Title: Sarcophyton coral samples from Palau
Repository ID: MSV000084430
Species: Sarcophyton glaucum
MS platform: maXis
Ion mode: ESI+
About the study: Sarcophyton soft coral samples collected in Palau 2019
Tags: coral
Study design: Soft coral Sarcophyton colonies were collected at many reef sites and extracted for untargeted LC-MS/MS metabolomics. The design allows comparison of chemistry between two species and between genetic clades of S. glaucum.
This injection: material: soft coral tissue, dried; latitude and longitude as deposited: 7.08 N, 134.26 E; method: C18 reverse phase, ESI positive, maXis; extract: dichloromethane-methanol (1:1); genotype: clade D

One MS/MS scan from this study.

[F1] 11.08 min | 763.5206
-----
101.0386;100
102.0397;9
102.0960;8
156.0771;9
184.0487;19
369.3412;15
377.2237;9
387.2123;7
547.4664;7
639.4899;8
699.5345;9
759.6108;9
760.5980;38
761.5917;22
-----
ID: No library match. No confident formula. Fragments with one fitting formula: 156.0771 C6H10N3O2+, 101.0386 C8H5+.
